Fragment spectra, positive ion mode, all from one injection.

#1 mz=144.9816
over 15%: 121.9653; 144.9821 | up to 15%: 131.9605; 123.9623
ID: Likely inorganic or metal-containing ion. Confidence 0.80. RT 13.3 min.

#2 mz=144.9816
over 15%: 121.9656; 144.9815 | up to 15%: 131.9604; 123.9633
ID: Likely inorganic or metal-containing ion. Confidence 0.80. RT 13.3 min.

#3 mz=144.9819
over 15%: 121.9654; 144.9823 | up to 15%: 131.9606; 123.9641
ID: Likely inorganic or metal-containing ion. Confidence 0.80. RT 13.3 min.

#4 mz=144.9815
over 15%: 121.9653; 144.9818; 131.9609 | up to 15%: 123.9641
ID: Likely inorganic or metal-containing ion. Confidence 0.80. RT 13.4 min.

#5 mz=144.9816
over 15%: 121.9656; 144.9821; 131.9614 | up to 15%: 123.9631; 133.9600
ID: Likely inorganic or metal-containing ion. Confidence 0.80. RT 13.2 min.

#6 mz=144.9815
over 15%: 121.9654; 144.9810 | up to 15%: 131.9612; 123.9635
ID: Likely inorganic or metal-containing ion. Confidence 0.80. RT 13.3 min.

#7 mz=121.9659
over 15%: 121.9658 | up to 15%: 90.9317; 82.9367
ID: Likely inorganic or metal-containing ion. This scan alone may not settle the call. Confidence 0.69. RT 13.4 min.

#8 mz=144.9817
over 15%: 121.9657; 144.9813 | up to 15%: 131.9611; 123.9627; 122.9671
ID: Likely inorganic or metal-containing ion. Confidence 0.80. RT 13.4 min.

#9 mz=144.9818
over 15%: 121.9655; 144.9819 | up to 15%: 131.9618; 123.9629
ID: Likely inorganic or metal-containing ion. Confidence 0.80. RT 13.3 min.

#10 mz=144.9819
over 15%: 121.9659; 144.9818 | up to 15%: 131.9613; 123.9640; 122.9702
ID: Likely inorganic or metal-containing ion. Confidence 0.80. RT 13.3 min.

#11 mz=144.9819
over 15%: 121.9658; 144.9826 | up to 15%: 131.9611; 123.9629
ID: Likely inorganic or metal-containing ion. Confidence 0.80. RT 13.3 min.

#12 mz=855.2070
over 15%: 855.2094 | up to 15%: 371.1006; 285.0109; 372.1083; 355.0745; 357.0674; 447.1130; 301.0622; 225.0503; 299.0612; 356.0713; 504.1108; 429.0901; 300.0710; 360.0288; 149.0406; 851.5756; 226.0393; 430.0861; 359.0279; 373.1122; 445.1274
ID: Tentative composition C42H40NaO18+. This scan alone may not settle the call. Confidence 0.78. RT 13.4 min.

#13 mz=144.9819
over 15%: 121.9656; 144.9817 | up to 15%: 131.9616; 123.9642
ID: Likely inorganic or metal-containing ion. Confidence 0.80. RT 13.3 min.

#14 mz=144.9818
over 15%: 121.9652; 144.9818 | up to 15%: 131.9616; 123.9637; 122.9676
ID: Likely inorganic or metal-containing ion. Confidence 0.80. RT 13.4 min.

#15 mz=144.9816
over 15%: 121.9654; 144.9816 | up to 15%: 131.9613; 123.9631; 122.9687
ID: Likely inorganic or metal-containing ion. Confidence 0.80. RT 13.4 min.

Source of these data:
Sample origin: Citrus sinensis
Mass spectrometer: maXis 4G
This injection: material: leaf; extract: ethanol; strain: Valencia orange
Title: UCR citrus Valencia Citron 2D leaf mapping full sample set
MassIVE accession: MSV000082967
